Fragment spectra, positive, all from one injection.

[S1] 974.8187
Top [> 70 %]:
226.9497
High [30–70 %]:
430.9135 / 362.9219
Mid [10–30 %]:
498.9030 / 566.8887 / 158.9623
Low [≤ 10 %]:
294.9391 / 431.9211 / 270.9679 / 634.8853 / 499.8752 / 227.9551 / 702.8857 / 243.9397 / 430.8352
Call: Likely salt cluster ion: C14H14O28Na15+. (p = 0.65). Observed at 11.0 min.

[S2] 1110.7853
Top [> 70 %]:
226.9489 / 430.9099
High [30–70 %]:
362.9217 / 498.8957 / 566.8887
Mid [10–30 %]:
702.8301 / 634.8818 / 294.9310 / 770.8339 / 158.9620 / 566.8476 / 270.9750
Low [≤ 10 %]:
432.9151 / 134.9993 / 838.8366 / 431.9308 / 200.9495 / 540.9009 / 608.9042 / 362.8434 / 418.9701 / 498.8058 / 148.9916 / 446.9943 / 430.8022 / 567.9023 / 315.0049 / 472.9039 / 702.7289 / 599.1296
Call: Likely salt cluster ion: C16H12O28F6Na15+. (p = 0.90). Observed at 11.1 min.

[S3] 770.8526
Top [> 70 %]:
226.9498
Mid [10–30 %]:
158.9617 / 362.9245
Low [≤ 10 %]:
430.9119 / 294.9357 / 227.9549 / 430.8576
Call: Likely salt cluster ion: C11H7O18F6Na10+. A better scan would help confirm this. (p = 0.88). Observed at 11.1 min.

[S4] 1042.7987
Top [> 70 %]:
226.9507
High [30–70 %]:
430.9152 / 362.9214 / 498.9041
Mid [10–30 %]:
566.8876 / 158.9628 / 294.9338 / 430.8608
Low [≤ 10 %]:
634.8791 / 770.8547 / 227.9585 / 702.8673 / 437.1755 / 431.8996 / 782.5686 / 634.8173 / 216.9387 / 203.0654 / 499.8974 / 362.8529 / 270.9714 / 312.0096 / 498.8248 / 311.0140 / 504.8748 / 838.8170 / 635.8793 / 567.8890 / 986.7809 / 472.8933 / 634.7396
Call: Likely salt cluster ion: C15H13O28F3Na15+. (p = 0.95). Observed at 11.1 min.

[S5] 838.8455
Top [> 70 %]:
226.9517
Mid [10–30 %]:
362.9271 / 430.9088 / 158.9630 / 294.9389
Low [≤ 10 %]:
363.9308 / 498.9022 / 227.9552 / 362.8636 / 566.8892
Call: Likely salt cluster ion: C12H8O20F6Na11+. (p = 0.89). Observed at 11.2 min.

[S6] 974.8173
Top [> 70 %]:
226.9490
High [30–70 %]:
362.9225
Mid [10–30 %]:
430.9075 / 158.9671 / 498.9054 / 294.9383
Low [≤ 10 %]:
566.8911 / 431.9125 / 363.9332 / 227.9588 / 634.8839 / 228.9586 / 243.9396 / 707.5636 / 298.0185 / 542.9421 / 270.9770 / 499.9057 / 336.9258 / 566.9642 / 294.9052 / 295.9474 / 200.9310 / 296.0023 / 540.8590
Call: Tentative composition C63H108NO6+. A better scan would help confirm this. Some main peaks are unassigned, so the spectrum may be mixed. Observed at 11.5 min.

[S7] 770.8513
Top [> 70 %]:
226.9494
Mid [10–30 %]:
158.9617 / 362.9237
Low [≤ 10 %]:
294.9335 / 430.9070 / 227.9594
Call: Likely salt cluster ion: C11H7O18F6Na10+. A better scan would help confirm this. (p = 0.88). Observed at 11.6 min.

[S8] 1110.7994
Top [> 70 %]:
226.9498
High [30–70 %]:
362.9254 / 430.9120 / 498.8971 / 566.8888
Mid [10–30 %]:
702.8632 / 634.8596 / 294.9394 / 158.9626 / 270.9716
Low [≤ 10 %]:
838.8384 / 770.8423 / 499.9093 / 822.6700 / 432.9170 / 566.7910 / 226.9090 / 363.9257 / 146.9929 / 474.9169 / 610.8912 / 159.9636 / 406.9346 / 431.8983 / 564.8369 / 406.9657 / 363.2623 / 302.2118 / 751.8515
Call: Likely salt cluster ion: C16H12O28F6Na15+. (p = 0.90). Observed at 11.6 min.

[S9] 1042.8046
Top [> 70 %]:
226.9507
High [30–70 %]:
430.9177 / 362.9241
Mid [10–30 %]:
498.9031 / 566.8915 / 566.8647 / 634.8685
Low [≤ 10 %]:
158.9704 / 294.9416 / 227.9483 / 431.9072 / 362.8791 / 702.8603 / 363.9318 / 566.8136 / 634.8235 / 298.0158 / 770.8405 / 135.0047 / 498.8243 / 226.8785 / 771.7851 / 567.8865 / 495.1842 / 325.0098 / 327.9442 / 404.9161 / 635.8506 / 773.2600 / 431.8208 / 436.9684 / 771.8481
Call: Likely salt cluster ion: C15H11O26F6Na14+. (p = 0.94). Observed at 11.7 min.

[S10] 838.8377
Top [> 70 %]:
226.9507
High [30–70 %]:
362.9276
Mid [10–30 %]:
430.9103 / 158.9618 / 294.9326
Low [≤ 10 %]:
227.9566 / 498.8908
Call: Likely salt cluster ion: C12H8O20F6Na11+. (p = 0.89). Observed at 11.7 min.

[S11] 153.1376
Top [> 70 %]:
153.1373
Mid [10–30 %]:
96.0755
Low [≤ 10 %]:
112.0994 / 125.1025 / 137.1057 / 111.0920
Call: The ion is C9H17N2+. A better scan would help confirm this. Observed at 11.9 min.

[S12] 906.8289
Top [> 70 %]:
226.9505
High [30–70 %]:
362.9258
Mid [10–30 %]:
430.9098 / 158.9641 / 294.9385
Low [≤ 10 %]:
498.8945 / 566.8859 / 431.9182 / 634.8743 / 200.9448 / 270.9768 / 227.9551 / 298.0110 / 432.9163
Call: Likely salt cluster ion: C13H13O26Na14+. (p = 0.90). Observed at 12.1 min.

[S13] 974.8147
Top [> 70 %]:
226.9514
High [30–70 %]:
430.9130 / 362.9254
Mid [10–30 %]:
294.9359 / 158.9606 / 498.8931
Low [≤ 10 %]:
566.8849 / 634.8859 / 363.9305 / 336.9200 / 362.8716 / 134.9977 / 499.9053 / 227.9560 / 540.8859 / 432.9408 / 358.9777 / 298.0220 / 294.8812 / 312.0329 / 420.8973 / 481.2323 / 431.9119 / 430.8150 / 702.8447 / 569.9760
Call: Likely salt cluster ion: C14H14O28Na15+. (p = 0.65). Observed at 12.1 min.

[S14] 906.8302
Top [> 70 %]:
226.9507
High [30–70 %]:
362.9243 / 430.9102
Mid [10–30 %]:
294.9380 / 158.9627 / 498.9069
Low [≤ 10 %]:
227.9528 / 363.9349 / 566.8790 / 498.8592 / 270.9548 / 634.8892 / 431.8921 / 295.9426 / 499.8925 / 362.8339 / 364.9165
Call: Likely salt cluster ion: C13H13O26Na14+. (p = 0.90). Observed at 12.1 min.

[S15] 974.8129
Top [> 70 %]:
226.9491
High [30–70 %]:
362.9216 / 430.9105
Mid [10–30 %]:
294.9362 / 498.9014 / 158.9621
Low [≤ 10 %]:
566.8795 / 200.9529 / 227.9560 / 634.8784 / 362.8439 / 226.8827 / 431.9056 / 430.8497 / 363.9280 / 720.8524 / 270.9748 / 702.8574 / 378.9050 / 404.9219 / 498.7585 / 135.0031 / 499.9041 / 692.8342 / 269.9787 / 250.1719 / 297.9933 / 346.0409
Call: Likely salt cluster ion: C14H14O28Na15+. (p = 0.65). Observed at 12.1 min.

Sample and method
Source given for the study: animalia
MS platform: maXis
Preparation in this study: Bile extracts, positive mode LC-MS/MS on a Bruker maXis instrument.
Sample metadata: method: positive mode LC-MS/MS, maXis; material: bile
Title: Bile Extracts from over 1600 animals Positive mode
